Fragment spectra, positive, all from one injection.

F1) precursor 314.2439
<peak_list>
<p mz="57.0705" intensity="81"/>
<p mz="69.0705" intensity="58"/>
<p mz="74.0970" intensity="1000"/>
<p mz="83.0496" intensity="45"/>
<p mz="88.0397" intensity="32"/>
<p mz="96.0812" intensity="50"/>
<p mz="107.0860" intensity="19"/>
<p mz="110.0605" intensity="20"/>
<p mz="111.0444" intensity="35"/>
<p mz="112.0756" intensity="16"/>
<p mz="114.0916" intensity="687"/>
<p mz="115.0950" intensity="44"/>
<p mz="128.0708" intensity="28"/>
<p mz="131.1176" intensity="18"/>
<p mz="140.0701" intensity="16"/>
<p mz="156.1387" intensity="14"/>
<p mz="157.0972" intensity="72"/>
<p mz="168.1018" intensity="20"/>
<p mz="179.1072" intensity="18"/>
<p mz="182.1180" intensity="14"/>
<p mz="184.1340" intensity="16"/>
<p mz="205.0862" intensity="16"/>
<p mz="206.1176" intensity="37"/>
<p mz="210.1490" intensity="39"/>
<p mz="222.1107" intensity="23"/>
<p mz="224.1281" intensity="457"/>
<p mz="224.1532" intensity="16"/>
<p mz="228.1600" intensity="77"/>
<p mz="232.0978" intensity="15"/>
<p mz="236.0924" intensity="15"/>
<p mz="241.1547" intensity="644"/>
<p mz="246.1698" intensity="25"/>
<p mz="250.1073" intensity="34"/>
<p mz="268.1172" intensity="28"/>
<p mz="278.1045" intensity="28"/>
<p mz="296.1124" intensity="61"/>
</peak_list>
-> Ion formula probably C16H32N3O3+. Observed at 2.5 min.
Assigned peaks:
241.1547 = C12H21N2O3+
228.1600 = C12H22NO3+
157.0972 = C7H13N2O2+
114.0916 = C6H12NO+
96.0812 = C6H10N+
83.0496 = C5H7O+
74.0970 = C4H12N+
69.0705 = C5H9+
57.0705 = C4H9+

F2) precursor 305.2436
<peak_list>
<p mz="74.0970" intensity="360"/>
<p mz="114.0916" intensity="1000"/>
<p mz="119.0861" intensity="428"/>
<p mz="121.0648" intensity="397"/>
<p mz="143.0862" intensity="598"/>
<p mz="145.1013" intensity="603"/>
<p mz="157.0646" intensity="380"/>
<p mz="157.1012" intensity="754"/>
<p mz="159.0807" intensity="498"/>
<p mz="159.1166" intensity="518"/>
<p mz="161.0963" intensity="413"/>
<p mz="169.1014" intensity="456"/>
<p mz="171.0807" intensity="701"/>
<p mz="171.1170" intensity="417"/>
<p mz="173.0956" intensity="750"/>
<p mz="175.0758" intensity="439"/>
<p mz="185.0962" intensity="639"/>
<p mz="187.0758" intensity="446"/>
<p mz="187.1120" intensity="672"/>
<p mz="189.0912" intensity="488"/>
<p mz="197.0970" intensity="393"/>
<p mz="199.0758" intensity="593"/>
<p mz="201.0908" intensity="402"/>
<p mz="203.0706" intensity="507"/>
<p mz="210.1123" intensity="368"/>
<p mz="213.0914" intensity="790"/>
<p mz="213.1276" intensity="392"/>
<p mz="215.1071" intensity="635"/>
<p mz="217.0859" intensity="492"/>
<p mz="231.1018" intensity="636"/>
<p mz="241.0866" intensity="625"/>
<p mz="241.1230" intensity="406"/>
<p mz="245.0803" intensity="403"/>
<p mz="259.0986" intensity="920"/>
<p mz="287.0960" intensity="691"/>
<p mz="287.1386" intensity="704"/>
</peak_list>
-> Ion formula probably C15H33N2O4+. A better scan would help confirm this. Observed at 2.5 min.

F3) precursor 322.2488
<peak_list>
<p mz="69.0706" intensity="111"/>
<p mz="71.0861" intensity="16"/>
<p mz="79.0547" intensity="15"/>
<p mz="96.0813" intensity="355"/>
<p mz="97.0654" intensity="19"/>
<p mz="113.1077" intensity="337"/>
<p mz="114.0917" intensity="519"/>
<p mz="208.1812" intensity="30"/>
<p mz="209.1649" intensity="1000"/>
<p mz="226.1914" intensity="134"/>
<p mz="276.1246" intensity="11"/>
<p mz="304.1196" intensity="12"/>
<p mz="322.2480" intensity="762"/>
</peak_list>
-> Fragments with one fitting formula: 114.0917 C6H12NO+, 113.1077 C6H13N2+, 96.0813 C6H10N+, 69.0706 C5H9+. No confident formula. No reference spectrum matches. Observed at 2.4 min.

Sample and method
Source given for the study: environmental samples
Instrument: Q Exactive HF
Preparation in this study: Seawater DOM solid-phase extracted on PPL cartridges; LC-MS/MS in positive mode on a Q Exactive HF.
Material: seawater dissolved organic matter
Method: LC-MS/MS positive mode, Q Exactive HF
Extract: PPL solid-phase extraction
Setting: incubation experiment E1
Project: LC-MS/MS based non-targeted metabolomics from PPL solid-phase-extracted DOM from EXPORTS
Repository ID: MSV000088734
